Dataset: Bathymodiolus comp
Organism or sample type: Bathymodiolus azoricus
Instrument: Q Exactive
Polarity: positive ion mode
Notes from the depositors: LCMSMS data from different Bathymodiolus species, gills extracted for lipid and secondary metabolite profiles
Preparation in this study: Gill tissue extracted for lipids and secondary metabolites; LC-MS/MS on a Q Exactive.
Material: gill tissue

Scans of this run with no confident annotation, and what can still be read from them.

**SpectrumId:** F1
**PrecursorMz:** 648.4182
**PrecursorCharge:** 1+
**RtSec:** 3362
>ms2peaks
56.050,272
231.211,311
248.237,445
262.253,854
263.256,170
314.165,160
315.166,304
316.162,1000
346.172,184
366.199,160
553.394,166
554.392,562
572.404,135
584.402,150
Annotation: Precursor loses CH2O2 + H2O to 584.402.

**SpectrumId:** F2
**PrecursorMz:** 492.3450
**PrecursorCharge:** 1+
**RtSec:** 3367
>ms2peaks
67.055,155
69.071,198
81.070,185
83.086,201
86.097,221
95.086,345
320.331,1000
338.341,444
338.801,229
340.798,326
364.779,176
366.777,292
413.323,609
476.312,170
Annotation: The ion is C25H51NO6P+.

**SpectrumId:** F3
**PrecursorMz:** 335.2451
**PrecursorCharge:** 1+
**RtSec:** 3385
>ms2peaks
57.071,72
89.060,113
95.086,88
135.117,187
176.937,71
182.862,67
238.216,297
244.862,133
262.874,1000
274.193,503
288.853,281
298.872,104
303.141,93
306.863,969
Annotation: Low-mass fragments fit 135.117 C10H15+, 95.086 C7H11+, 89.060 C4H9O2+.

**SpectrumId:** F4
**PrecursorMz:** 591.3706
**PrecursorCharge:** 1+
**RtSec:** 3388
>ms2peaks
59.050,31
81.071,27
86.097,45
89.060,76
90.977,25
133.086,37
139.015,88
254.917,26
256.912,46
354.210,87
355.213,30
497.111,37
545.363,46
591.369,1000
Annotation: Low-mass fragments fit 133.086 C6H13O3+, 89.060 C4H9O2+, 86.097 C5H12N+, 81.071 C6H9+, 59.050 C3H7O+. Commonly read as 133.086 (polyethylene glycol unit), 89.060 (polyethylene glycol unit), though other structures fit.

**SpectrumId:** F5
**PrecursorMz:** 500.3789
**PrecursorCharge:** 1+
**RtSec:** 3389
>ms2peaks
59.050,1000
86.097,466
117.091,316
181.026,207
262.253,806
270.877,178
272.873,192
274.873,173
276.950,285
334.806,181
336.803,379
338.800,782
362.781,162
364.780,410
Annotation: Ion formula probably C24H54NO9+.

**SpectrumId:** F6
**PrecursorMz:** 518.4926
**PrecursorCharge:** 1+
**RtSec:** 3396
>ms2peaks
81.070,48 (C6H9+)
250.253,89 (C17H32N+)
262.253,1000 (C18H32N+)
263.257,76
280.263,162 (C18H34NO+)
500.483,56 (C34H62NO+)
Annotation: Tentatively the lipid Cer 34:2;O2 (C34H65NO3, [M+H-H2O]+).

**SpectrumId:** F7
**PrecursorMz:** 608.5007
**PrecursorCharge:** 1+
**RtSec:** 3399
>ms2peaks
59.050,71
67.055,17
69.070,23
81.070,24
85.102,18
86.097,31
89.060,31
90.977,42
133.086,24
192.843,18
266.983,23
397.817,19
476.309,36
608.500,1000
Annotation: Low-mass fragments fit 133.086 C6H13O3+, 89.060 C4H9O2+, 86.097 C5H12N+, 85.102 C6H13+, 81.070 C6H9+, 69.070 C5H9+, 59.050 C3H7O+. Commonly read as 133.086 (polyethylene glycol unit), 89.060 (polyethylene glycol unit), 86.097 (leucine or isoleucine immonium), though other structures fit.

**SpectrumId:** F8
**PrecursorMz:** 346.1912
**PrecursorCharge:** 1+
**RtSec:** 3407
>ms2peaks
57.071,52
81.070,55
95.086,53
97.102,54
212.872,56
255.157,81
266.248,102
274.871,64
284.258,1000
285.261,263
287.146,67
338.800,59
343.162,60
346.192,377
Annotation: Low-mass fragments fit 97.102 C7H13+, 95.086 C7H11+, 81.070 C6H9+, 57.071 C4H9+.

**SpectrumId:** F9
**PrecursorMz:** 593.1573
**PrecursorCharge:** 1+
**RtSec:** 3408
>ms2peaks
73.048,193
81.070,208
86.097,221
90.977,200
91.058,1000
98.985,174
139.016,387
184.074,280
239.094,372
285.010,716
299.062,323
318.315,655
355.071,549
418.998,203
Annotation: Likely siloxane background ion.

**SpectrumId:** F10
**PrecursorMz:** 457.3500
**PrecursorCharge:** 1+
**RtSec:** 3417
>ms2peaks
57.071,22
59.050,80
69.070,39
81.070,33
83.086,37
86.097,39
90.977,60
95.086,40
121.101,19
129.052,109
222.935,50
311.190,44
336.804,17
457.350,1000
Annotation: Low-mass fragments fit 121.101 C9H13+, 95.086 C7H11+, 86.097 C5H12N+, 83.086 C6H11+, 81.070 C6H9+, 69.070 C5H9+. Commonly read as 86.097 (leucine or isoleucine immonium), though other structures fit.

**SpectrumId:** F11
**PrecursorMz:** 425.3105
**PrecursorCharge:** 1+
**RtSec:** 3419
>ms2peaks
57.034,88 (C3H5O+)
59.050,1000 (C3H7O+)
69.071,49 (C5H9+)
81.071,57 (C6H9+)
86.097,47
95.086,71 (C7H11+)
101.060,110 (C5H9O2+)
109.102,81 (C8H13+)
117.091,176 (C6H13O2+)
121.102,47 (C9H13+)
135.117,60 (C10H15+)
149.132,52 (C11H17+)
189.164,55 (C14H21+)
365.193,61
Annotation: Likely PPG (7), CC(O)COC(C)COC(C)COC(C)COC(C)COC(C)COC(C)CO or a close isomer (C21H44O8, [M+H]+). Likely class: Organooxygen compounds.
Structure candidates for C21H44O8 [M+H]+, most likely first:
0.25 PPG (7), CC(O)COC(C)COC(C)COC(C)COC(C)COC(C)COC(C)CO
0.06 CC(O)COCC(C)OCC(C)OCC(C)OCC(C)OCC(C)OCC(C)O
0.69 not listed

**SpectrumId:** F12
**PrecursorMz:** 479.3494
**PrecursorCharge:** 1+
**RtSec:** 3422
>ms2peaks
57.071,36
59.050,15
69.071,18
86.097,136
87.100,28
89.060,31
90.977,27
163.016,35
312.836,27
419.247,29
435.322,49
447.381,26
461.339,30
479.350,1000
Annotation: Tentative formulas, best first: C27H47N2O5+, score 0.52. The first would be C27H46N2O5 as [M+H]+. If C27H47N2O5+: peaks explained: 461.339 C27H45N2O4+, 435.322 C25H43N2O4+, 86.097 C5H12N+, 69.071 C5H9+, 59.050 C3H7O+, 57.071 C4H9+.

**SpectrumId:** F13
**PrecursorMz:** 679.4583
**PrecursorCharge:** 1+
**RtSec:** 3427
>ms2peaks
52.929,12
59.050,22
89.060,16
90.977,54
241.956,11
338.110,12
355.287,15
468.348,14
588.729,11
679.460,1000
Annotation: Low-mass fragments fit 89.060 C4H9O2+, 59.050 C3H7O+. Commonly read as 89.060 (polyethylene glycol unit), though other structures fit.

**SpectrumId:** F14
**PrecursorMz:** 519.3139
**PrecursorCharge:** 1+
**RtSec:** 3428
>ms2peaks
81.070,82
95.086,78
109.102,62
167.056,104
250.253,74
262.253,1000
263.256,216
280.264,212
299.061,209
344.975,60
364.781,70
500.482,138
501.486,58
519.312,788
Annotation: Likely siloxane background ion. This scan alone may not settle the call.

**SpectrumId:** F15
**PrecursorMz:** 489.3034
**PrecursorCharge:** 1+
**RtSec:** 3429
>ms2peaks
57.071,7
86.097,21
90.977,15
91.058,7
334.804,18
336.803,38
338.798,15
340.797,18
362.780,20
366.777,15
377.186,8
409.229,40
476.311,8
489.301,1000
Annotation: Low-mass fragments fit 86.097 C5H12N+, 57.071 C4H9+. Commonly read as 86.097 (leucine or isoleucine immonium), though other structures fit.

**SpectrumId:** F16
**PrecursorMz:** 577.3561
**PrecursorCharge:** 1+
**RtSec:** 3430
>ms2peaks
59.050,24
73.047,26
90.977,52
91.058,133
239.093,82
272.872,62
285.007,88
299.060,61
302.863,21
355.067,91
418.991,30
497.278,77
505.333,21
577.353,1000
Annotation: Likely siloxane background ion.

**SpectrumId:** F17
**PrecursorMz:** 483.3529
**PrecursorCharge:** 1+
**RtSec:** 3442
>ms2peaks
57.034,98 (C3H5O+)
59.050,1000 (C3H7O+)
89.060,69 (C4H9O2+)
90.977,47
101.060,164 (C5H9O2+)
115.076,46 (C6H11O2+)
117.091,174 (C6H13O2+)
311.257,85
Annotation: Likely PPG (8), CC(O)COC(C)COC(C)COC(C)COC(C)COC(C)COC(C)COC(C)CO or a close isomer (C24H50O9, [M+H]+). Likely class: Organooxygen compounds.
Structure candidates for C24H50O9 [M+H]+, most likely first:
0.21 PPG (8), CC(O)COC(C)COC(C)COC(C)COC(C)COC(C)COC(C)COC(C)CO
0.13 CC(O)COC(C)COC(C)COC(C)COCC(C)OCC(C)OCC(C)OCC(C)O
0.66 not listed

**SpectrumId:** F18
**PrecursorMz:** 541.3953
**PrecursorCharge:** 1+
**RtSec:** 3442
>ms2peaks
57.034,82 (C3H5O+)
59.050,1000 (C3H7O+)
89.060,110 (C4H9O2+)
90.977,113
101.060,201 (C5H9O2+)
117.091,220 (C6H13O2+)
133.086,60 (C6H13O3+)
Annotation: Likely PPG (9), CC(O)COC(C)COC(C)COC(C)COC(C)COC(C)COC(C)COC(C)COC(C)CO or a close isomer (C27H56O10, [M+H]+). Likely class: Organooxygen compounds.
Structure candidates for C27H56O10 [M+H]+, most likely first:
0.36 PPG (9), CC(O)COC(C)COC(C)COC(C)COC(C)COC(C)COC(C)COC(C)COC(C)CO
0.64 not listed

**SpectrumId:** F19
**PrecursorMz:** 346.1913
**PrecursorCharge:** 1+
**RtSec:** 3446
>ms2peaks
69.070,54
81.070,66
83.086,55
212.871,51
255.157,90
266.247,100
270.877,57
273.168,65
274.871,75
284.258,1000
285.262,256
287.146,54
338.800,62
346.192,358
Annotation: Low-mass fragments fit 83.086 C6H11+, 81.070 C6H9+, 69.070 C5H9+.

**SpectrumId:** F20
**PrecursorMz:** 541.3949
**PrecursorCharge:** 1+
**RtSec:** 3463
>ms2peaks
57.034,72 (C3H5O+)
59.050,1000 (C3H7O+)
89.060,85 (C4H9O2+)
90.977,78
101.060,166 (C5H9O2+)
117.091,204 (C6H13O2+)
133.086,53 (C6H13O3+)
274.954,50
342.798,59
Annotation: Likely PPG (9), CC(O)COC(C)COC(C)COC(C)COC(C)COC(C)COC(C)COC(C)COC(C)CO or a close isomer (C27H56O10, [M+H]+). Likely class: Organooxygen compounds.
Structure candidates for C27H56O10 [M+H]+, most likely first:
0.36 PPG (9), CC(O)COC(C)COC(C)COC(C)COC(C)COC(C)COC(C)COC(C)COC(C)CO
0.64 not listed

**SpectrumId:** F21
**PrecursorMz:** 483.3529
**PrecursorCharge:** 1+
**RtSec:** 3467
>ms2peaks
57.034,66 (C3H5O+)
59.050,1000 (C3H7O+)
71.086,44 (C5H11+)
89.060,68 (C4H9O2+)
90.977,57
101.060,156 (C5H9O2+)
115.075,50 (C6H11O2+)
117.091,198 (C6H13O2+)
133.086,49 (C6H13O3+)
175.133,42 (C9H19O3+)
311.257,101
Annotation: Likely PPG (8), CC(O)COC(C)COC(C)COC(C)COC(C)COC(C)COC(C)COC(C)CO or a close isomer (C24H50O9, [M+H]+). Likely class: Organooxygen compounds.
Structure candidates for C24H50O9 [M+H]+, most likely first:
0.21 PPG (8), CC(O)COC(C)COC(C)COC(C)COC(C)COC(C)COC(C)COC(C)CO
0.13 CC(O)COC(C)COC(C)COC(C)COCC(C)OCC(C)OCC(C)OCC(C)O
0.66 not listed

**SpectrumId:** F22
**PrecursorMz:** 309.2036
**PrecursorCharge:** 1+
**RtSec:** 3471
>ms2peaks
57.034,34 (C3H5O+)
59.050,528 (C3H7O+)
111.042,52 (C4H8NaO2+)
111.117,35 (C8H15+)
117.091,75 (C6H13O2+)
181.085,49
221.151,62 (C12H22NaO2+)
260.876,22
294.835,48
309.203,1000 (precursor)
Annotation: Tentatively 2,2,4-Trimethyl-1,3-pentadienol diisobutyrate, CC(C)C(=O)OCC(C)(C)C(OC(=O)C(C)C)C(C)C or a related isomer (C16H30O4, [M+Na]+).
Structure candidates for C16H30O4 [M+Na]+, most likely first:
0.30 2,2,4-Trimethyl-1,3-pentadienol diisobutyrate, CC(C)C(=O)OCC(C)(C)C(OC(=O)C(C)C)C(C)C
0.70 not listed

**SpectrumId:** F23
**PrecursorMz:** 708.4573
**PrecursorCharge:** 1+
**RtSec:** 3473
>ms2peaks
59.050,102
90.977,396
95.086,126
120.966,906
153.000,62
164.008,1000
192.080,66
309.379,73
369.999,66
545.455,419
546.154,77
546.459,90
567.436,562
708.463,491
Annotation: Ion formula probably C37H68NNaO8P+. This ion alone may not settle the call.

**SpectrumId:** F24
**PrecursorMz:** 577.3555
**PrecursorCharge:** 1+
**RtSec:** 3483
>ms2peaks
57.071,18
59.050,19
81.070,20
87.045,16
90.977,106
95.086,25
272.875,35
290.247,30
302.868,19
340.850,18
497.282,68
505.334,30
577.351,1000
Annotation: Low-mass fragments fit 95.086 C7H11+, 87.045 C4H7O2+, 81.070 C6H9+, 59.050 C3H7O+.

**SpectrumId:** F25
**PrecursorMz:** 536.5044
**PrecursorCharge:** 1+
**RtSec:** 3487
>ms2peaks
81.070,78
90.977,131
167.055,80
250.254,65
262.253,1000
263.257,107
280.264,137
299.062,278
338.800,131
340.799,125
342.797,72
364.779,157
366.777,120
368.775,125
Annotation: C34H66NO3+; most likely C34H65NO3 as [M+H]+. No structure assigned. Much of the strong signal is not assigned to this ion.

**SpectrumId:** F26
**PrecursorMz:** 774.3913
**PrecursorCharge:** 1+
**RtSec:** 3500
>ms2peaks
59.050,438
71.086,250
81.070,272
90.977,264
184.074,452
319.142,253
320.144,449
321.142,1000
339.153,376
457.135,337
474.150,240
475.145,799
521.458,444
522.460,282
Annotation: Low-mass fragments fit 81.070 C6H9+, 71.086 C5H11+.

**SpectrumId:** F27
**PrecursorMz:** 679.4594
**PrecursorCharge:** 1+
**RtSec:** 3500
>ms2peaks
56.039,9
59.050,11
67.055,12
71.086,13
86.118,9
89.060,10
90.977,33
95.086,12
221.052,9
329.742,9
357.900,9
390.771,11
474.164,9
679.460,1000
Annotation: The ion is C33H68NaO12+. This ion alone may not settle the call.

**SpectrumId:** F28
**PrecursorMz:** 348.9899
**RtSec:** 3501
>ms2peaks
57.071,116 (C4H9+)
69.071,60 (C5H9+)
83.086,49 (C6H11+)
95.086,55 (C7H11+)
97.102,103 (C7H13+)
139.016,463
196.974,105
215.023,113
221.950,97
272.873,99
272.982,1000 (C6H13Cl2NaO4P+)
274.873,98
276.870,53
348.990,692 (precursor)
Annotation: Likely Tris(1-chloro-2-propyl)phosphate, CC(CCl)OP(=O)(OC(C)CCl)OC(C)CCl or a close isomer (C9H18Cl3O4P, [M+Na]+). Likely class: Organic phosphoric acids and derivatives.
Structure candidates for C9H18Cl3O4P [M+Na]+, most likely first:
0.29 Tris(1-chloro-2-propyl)phosphate, CC(CCl)OP(=O)(OC(C)CCl)OC(C)CCl
0.05 Tris(3-chloropropyl) phosphate, O=P(OCCCCl)(OCCCCl)OCCCCl
0.04 bis(1-chloropropan-2-yl) 2-chloropropyl phosphate, CC(Cl)COP(=O)(OC(C)CCl)OC(C)CCl
0.03 Tris(2-chloropropyl) phosphate, CC(Cl)COP(=O)(OCC(C)Cl)OCC(C)Cl
0.59 not listed

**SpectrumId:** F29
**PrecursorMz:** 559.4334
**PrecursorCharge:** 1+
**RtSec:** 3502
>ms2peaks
57.071,28 (C4H9+)
59.050,395 (C3H7O+)
69.070,46 (C5H9+)
71.086,23 (C5H11+)
81.071,25 (C6H9+)
83.086,24 (C6H11+)
95.086,50 (C7H11+)
117.091,88 (C6H13O2+)
283.227,82 (C17H31O3+)
305.208,56
311.258,156 (C19H35O3+)
333.240,79 (C19H34NaO3+)
362.783,24
559.432,1000 (precursor)
Annotation: Ion formula probably C33H60NaO5+.
